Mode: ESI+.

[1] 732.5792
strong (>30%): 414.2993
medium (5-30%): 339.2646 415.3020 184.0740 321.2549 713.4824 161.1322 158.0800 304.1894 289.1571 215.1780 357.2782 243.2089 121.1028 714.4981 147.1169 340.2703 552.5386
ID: Fragments with one fitting formula: 161.1322 C12H17+, 147.1169 C11H15+. Retention time: 842 s.

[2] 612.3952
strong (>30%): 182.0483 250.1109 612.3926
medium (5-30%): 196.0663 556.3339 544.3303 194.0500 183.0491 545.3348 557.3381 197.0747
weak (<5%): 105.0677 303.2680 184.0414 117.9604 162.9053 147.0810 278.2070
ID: Precursor loses C4H8 to 556.3339, C5H8 to 544.3303. Retention time: 843 s.

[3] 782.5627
strong (>30%): 184.0721 464.2844
medium (5-30%): 465.2832 146.9813 185.0758 339.2646
weak (<5%): 597.4784 721.4727 321.2545 215.1769 780.5558 382.1986 466.2899 782.5720 485.3617 225.1638 208.0661 362.2999
ID: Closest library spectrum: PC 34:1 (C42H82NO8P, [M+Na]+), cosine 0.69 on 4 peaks; too weak to name it. Retention time: 851 s.

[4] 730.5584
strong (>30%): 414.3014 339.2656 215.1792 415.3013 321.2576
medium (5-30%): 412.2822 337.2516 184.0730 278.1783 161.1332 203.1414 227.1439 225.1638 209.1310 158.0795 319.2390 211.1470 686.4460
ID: Ion C44H76NO7+, likely [M+H]+ of C44H75NO7; structure open. This scan alone may not settle the call. Confidence 0.79. Retention time: 858 s.
Chance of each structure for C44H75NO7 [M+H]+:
  16% CCCCCCC(O)CC=CCCCCCCCC(=O)OC1CCC2(C)C(CCC3C2CC(O)C2(C)C(C(C)CCC(=O)NCC(=O)O)CCC32)C1 (in silico)
  84% not listed
Fragment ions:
  161.1332 C12H17+
  184.0730 C9H12O4+•
  211.1470 C16H19+
  215.1792 C16H23+
  225.1638 C17H21+
  227.1439 C16H19O+
  321.2576 C24H33+
  337.2516 C24H33O+
  412.2822 C26H38NO3+
  414.3014 C26H40NO3+

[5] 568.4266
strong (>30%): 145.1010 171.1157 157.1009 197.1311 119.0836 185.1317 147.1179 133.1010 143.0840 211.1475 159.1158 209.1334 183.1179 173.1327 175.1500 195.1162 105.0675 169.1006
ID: Fragments with one fitting formula: 173.1327 C13H17+, 169.1006 C13H13+, 157.1009 C12H13+, 145.1010 C11H13+, 133.1010 C10H13+. Retention time: 862 s.

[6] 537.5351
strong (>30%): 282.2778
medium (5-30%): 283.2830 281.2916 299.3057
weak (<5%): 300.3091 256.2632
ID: [M+H]+ of C34H68N2O2; a weak lead is N-[2-(hexadecanoylamino)ethyl]hexadecanamide, CCCCCCCCCCCCCCCC(=O)NCCNC(=O)CCCCCCCCCCCCCCC or something close to it. Likely class: Fatty Acyls. Confidence 0.51. Retention time: 872 s.
Chance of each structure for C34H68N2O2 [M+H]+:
  40% N-[2-(hexadecanoylamino)ethyl]hexadecanamide, CCCCCCCCCCCCCCCC(=O)NCCNC(=O)CCCCCCCCCCCCCCC
  60% not listed
Fragment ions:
  282.2778 C18H36NO+
  299.3057 C18H39N2O+

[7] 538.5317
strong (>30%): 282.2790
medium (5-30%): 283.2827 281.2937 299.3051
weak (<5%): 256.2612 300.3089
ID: Tentative formulas, best first: C33H68N3O2+ 0.24. Retention time: 876 s.

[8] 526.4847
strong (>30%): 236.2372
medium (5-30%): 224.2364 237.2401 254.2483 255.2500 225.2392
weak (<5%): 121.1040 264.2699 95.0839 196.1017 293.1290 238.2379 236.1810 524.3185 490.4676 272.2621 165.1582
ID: Tentative composition C32H64NO4+. This scan alone may not settle the call. Confidence 0.74. Retention time: 879 s.
Fragment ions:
  224.2364 C15H30N+
  236.2372 C16H30N+
  254.2483 C16H32NO+

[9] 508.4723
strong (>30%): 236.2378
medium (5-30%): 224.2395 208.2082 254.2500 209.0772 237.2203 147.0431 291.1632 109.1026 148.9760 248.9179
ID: Tentative composition C32H62NO3+. This ion alone may not settle the call. Confidence 0.75. Retention time: 880 s.
Fragment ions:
  236.2378 C16H30N+
  237.2203 C16H29O+

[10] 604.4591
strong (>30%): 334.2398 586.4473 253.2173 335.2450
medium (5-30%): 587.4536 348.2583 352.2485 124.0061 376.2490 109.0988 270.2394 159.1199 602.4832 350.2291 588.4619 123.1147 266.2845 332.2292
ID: Likely CCCCCCCCC=CCCCCC(O)C(=O)NC(CS(=O)(=O)O)C(O)CCCCCCCCCCCCCC or a close isomer (C33H65NO6S, [M+H]+). Likely class: Fatty Acyls. This scan alone may not settle the call. Confidence 0.71. Retention time: 880 s.
Fragment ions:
  124.0061 C2H6NO3S+
  159.1199 C9H19S+
  266.2845 C18H36N+
  334.2398 C17H36NO3S+
  586.4473 C33H64NO5S+ (loss of H2O)

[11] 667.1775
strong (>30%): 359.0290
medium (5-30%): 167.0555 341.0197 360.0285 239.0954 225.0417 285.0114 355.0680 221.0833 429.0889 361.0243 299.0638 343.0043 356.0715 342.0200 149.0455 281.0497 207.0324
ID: Reads as siloxane background ion. Confidence 0.95. Retention time: 884 s.

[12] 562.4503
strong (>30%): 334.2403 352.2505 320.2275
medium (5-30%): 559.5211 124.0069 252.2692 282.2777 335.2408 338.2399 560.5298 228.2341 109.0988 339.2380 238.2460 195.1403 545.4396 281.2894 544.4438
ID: Ion C31H64NO5S+, likely [M+H]+ of C31H63NO5S; structure open. Likely class: Fatty Acyls. This scan alone may not settle the call. Confidence 0.90. Retention time: 886 s.
Chance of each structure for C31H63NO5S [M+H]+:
  25% 3-hydroxy-2-(tetradecanoylamino)heptadecane-1-sulfonic acid, CCCCCCCCCCCCCCC(O)C(CS(=O)(=O)O)NC(=O)CCCCCCCCCCCCC
  75% not listed
Fragment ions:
  124.0069 C2H6NO3S+
  252.2692 C17H34N+
  282.2777 C18H36NO+
  334.2403 C17H36NO3S+
  352.2505 C17H38NO4S+

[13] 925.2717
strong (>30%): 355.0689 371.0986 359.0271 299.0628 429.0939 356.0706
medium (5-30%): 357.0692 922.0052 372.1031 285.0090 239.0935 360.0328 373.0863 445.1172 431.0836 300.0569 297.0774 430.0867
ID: Reads as siloxane background ion. Confidence 0.95. Retention time: 887 s.

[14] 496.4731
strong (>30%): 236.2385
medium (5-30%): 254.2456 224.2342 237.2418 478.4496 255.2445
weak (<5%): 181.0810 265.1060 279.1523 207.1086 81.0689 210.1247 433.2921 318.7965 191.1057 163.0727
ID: Composition C31H62NO3+; not identified further. This scan alone may not settle the call. Retention time: 888 s.

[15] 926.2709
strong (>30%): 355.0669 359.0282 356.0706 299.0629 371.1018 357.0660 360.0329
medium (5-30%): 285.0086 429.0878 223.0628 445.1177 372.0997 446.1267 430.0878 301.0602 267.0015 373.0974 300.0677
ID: Reads as siloxane background ion. Confidence 0.95. Retention time: 889 s.

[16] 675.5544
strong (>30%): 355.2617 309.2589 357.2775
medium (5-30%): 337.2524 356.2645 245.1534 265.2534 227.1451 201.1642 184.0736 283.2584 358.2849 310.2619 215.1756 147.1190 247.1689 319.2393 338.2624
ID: Tentative composition C42H75O6+. This scan alone may not settle the call. Confidence 0.78. Retention time: 891 s.
Fragment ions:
  184.0736 C9H12O4+•
  201.1642 C15H21+
  245.1534 C16H21O2+
  247.1689 C16H23O2+
  265.2534 C18H33O+
  337.2524 C24H33O+
  355.2617 C24H35O2+
  357.2775 C24H37O2+

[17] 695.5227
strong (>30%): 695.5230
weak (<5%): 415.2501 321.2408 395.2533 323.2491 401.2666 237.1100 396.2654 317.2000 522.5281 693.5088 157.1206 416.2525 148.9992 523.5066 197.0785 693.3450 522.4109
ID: Composition C42H72NaO6+; not identified further. This ion alone may not settle the call. Retention time: 892 s.

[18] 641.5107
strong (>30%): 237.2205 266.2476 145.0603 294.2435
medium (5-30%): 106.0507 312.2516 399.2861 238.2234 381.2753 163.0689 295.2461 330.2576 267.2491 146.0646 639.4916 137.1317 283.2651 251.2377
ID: Ion C36H69N2O7+, likely [M+H]+ of C36H68N2O7; structure open. Likely class: Carboxylic acids and derivatives. Confidence 0.98. Retention time: 896 s.
Chance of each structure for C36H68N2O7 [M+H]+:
  21% Topostin D (D640), CCCCCCCCCCCCCC(CC(=O)NCC(=O)NC(CO)C(=O)O)OC(=O)CCCCCCCCCCCC(C)C
  20% CC(C)CCCCCCCCCCCC(=O)OC(CCCCCCCCCCC(C)C)CC(=O)NCC(=O)NC(CO)C(=O)O
  13% NAGlySer 15:0/16:0, CCCCCCCCCCCCCCC(=O)OC(CCCCCCCC)CCCCCCC(=O)NCC(=O)NC(CO)C(=O)O
  46% not listed
Fragment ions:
  106.0507 C3H8NO3+
  137.1317 C10H17+
  145.0603 C5H9N2O3+
  237.2205 C16H29O+
  251.2377 C17H31O+
  266.2476 C17H32NO+
  294.2435 C18H32NO2+
  312.2516 C18H34NO3+
  381.2753 C21H37N2O4+
  399.2861 C21H39N2O5+

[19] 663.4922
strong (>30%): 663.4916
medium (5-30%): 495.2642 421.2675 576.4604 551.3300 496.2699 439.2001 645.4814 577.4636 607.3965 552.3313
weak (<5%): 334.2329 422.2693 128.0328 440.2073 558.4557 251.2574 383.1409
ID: Tentative composition C36H68N2NaO7+. Retention time: 896 s.

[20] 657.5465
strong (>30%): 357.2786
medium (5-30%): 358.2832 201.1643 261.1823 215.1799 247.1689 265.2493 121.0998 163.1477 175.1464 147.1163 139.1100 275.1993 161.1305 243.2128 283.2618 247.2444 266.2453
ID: Ion C42H73O5+, likely [M+H]+ of C42H72O5; structure open. This scan alone may not settle the call. Confidence 0.71. Retention time: 897 s.
Chance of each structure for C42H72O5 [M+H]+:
  13% CCCCCCCCC=CCCCCCCCC(=O)OC1CCC2(C)C(CCC3C2CC(O)C2(C)C(C(C)CCC(=O)O)CCC32)C1
  9% CCCCCCCCC=CCCCCCCCC(=O)OC1CCC2(C)C(C1)CC(O)C1C2CCC2(C)C(C(C)CCC(=O)O)CCC12 (in silico)
  4% CCCCCCCCC=CCCCCCCCC(=O)OC1CC2CC(O)CCC2(C)C2CCC3(C)C(C(C)CCC(=O)O)CCC3C12
  74% not listed
Fragment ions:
  147.1163 C11H15+
  163.1477 C12H19+
  201.1643 C15H21+
  215.1799 C16H23+
  247.1689 C16H23O2+
  275.1993 C18H27O2+
  283.2618 C18H35O2+
  357.2786 C24H37O2+

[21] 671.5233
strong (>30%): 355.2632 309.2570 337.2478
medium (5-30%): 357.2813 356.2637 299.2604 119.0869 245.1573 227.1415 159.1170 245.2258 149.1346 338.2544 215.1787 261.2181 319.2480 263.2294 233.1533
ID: Fragments with one fitting formula: 159.1170 C12H15+. Retention time: 905 s.

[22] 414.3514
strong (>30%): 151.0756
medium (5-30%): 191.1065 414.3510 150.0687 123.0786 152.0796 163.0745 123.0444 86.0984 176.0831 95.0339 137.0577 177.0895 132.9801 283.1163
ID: Fragments with one fitting formula: 151.0756 C9H11O2+, 123.0444 C7H7O2+. Retention time: 906 s.

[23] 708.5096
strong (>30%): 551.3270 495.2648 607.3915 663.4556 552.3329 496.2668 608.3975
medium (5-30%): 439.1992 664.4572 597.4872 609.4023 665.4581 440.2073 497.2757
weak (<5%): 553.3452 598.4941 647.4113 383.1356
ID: Tentative formulas, best first: C46H66N3O3+ 0.14. Retention time: 912 s.

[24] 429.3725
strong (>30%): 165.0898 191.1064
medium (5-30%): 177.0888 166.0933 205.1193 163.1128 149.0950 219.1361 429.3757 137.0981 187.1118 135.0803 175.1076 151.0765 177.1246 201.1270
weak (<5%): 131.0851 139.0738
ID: Composition C29H49O2+; not identified further. Likely class: Prenol lipids. This scan alone may not settle the call. Confidence 0.94. Retention time: 917 s.
Chance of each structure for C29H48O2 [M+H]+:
  30% C=C(C)CCCC(C)CCCC(C)CCCC1(C)CCc2c(C)c(O)c(C)c(C)c2O1
  3% C=C(C)C(CCC(C)CCCC(C)C)CCC1(C)CCc2c(C)c(O)c(C)c(C)c2O1
  67% not listed
Fragment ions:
  131.0851 C10H11+
  135.0803 C9H11O+
  149.0950 C10H13O+
  165.0898 C10H13O2+
  187.1118 C13H15O+
  191.1064 C12H15O2+
  201.1270 C14H17O+
  429.3757 precursor

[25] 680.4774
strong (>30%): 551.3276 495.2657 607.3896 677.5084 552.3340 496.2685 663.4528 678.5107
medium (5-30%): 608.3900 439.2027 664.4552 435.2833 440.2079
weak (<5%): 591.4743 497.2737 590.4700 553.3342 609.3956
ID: Likely Tris(2,4-di-tert-butylphenyl)phosphate, CC(C)(C)c1ccc(OP(=O)(Oc2ccc(C(C)(C)C)cc2C(C)(C)C)Oc2ccc(C(C)(C)C)cc2C(C)(C)C)c(C(C)(C)C)c1 (C42H63O4P, [M+NH4]+). Likely class: Organic phosphoric acids and derivatives. Confidence 0.79. Retention time: 918 s.
Chance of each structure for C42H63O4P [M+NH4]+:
  79% Tris(2,4-di-tert-butylphenyl)phosphate, CC(C)(C)c1ccc(OP(=O)(Oc2ccc(C(C)(C)C)cc2C(C)(C)C)Oc2ccc(C(C)(C)C)cc2C(C)(C)C)c(C(C)(C)C)c1
  21% not listed
Fragment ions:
  439.2027 C26H32O4P+
  495.2657 C30H40O4P+ (loss of C12H27N)
  551.3276 C34H48O4P+ (loss of C8H19N)
  607.3896 C38H56O4P+ (loss of C4H11N)
  663.4528 C42H64O4P+ (loss of NH3)

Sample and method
Organism or sample type: Homo sapiens and Solanum lycopersicum mixture
Instrument: maXis
Sample metadata: extract: 70/30 methanol/water, SPE Oasis HLB; serum percent: 0; material: mixture of human serum (NIST SRM 1950), human fecal extracts and tomato seedling extract
Dataset: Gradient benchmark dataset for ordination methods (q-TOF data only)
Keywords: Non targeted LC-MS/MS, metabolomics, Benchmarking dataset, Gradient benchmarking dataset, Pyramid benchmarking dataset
